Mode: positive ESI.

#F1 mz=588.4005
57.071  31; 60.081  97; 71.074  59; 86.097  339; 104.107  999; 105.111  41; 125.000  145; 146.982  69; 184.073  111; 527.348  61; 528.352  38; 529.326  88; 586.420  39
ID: Tentatively the lipid LPC 21:0 (C29H60NO7P, [M+Na]+). RT 3.3 min.
Fragment ions: 60.081 = C3H10N+ | 86.097 = C5H12N+ | 104.107 = C5H14NO+ | 146.982 = C2H5NaO4P+ | 527.348 = C27H53NaO6P+ loss of C2H7NO | 529.326 = C26H51NaO7P+ loss of C3H9N

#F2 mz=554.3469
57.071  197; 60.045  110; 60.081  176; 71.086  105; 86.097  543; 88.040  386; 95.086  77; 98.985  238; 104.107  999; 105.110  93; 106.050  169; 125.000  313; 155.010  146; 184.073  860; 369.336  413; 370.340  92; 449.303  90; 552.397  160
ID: Tentatively the lipid LPS 20:0 (C26H52NO9P, [M+H]+). RT 3.3 min.
Fragment ions: 57.071 = C4H9+ | 60.045 = C2H6NO+ | 60.081 = C3H10N+ | 71.086 = C5H11+ | 86.097 = C5H12N+ | 88.040 = C3H6NO2+ | 95.086 = C7H11+ | 98.985 = H4O4P+ | 104.107 = C5H14NO+ | 106.050 = C3H8NO3+ | 125.000 = C2H6O4P+ | 155.010 = C3H8O5P+ | 184.073 = C5H15NO4P+ | 369.336 = C23H45O3+ loss of C3H8NO6P | 449.303 = C23H46O6P+ loss of C3H7NO3

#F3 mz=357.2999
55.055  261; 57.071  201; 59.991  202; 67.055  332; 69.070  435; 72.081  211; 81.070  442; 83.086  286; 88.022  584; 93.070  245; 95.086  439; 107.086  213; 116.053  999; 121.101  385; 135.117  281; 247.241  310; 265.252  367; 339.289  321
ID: The ion is C21H41O4+. Likely class: Glycerolipids. RT 3.3 min.
Fragment ions: 55.055 = C4H7+ | 57.071 = C4H9+ | 67.055 = C5H7+ | 69.070 = C5H9+ | 81.070 = C6H9+ | 83.086 = C6H11+ | 93.070 = C7H9+ | 95.086 = C7H11+ | 107.086 = C8H11+ | 121.101 = C9H13+ | 135.117 = C10H15+ | 247.241 = C18H31+ loss of C3H10O4 | 265.252 = C18H33O+ loss of C3H8O3 | 339.289 = C21H39O3+ loss of H2O

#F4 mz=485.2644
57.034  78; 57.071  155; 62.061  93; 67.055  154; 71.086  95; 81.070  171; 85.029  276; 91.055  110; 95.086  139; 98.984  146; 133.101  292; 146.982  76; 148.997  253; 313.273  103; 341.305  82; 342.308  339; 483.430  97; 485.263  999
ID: Ion C23H43NaO7P+, likely [M+Na]+ of C23H43O7P; structure open. This scan alone may not settle the call. RT 3.3 min.
Fragment ions: 57.034 = C3H5O+ | 57.071 = C4H9+ | 67.055 = C5H7+ | 71.086 = C5H11+ | 81.070 = C6H9+ | 85.029 = C4H5O2+ | 91.055 = C7H7+ | 95.086 = C7H11+ | 133.101 = C10H13+ | 146.982 = C2H5NaO4P+ | 148.997 = C2H7NaO4P+ | 313.273 = C19H37O3+ loss of C4H6NaO4P | 341.305 = C21H41O3+ loss of C2H2NaO4P | 485.263 = precursor
Chance of each structure for C23H43O7P [M+Na]+: CCCCCC=CCC=CCCCCCCCC(=O)OCC(O)COP(=O)(O)OCC: 32% | none of these: 68%

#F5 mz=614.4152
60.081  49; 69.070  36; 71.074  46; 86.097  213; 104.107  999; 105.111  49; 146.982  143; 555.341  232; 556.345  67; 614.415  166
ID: Tentatively the lipid LPC 23:1 (C31H62NO7P, [M+Na]+). RT 3.3 min.
Fragment ions: 60.081 = C3H10N+ | 86.097 = C5H12N+ | 104.107 = C5H14NO+ | 146.982 = C2H5NaO4P+ | 555.341 = C28H53NaO7P+ loss of C3H9N | 614.415 = precursor

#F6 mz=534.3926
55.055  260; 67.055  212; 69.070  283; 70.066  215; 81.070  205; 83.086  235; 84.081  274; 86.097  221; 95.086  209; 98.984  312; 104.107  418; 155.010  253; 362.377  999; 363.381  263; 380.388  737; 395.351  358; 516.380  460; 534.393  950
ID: Tentatively the lipid LPC O-20:2 (C28H56NO6P, [M+H]+). RT 3.3 min.
Fragment ions: 55.055 = C4H7+ | 67.055 = C5H7+ | 69.070 = C5H9+ | 70.066 = C4H8N+ | 81.070 = C6H9+ | 83.086 = C6H11+ | 84.081 = C5H10N+ | 86.097 = C5H12N+ | 95.086 = C7H11+ | 98.984 = H4O4P+ | 104.107 = C5H14NO+ | 155.010 = C3H8O5P+ | 362.377 = C25H48N+ loss of C3H9O6P | 380.388 = C25H50NO+ loss of C3H7O5P | 395.351 = C25H47O3+ loss of C3H10NO3P | 516.380 = C28H55NO5P+ loss of H2O | 534.393 = precursor

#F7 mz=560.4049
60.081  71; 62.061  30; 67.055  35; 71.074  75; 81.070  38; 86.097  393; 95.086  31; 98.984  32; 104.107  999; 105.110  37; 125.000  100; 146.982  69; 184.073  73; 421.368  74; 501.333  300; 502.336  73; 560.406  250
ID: Ion C30H59NO6P+, likely [M+H]+ of C30H58NO6P; structure open. Likely class: Glycerophospholipids. RT 3.2 min.
Fragment ions: 60.081 = C3H10N+ | 86.097 = C5H12N+ | 104.107 = C5H14NO+ | 125.000 = C2H6O4P+ | 184.073 = C5H15NO4P+ | 421.368 = C27H49O3+ loss of C3H10NO3P | 501.333 = C27H50O6P+ loss of C3H9N | 560.406 = precursor

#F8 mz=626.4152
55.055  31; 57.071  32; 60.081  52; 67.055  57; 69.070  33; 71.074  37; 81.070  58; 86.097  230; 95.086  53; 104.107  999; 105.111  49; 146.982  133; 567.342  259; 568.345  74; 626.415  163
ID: Tentatively the lipid LPC 24:2 (C32H62NO7P, [M+Na]+). RT 3.2 min.
Fragment ions: 60.081 = C3H10N+ | 67.055 = C5H7+ | 81.070 = C6H9+ | 86.097 = C5H12N+ | 95.086 = C7H11+ | 104.107 = C5H14NO+ | 146.982 = C2H5NaO4P+ | 567.342 = C29H53NaO7P+ loss of C3H9N | 626.415 = precursor

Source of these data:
Sample origin: Mus musculus
MS platform: Q Exactive Plus
Material: large intestine tissue
Treatment: none (uninfected)
Health: uninfected
Time: 10 days of treatment
Intestine segment position: B
Study: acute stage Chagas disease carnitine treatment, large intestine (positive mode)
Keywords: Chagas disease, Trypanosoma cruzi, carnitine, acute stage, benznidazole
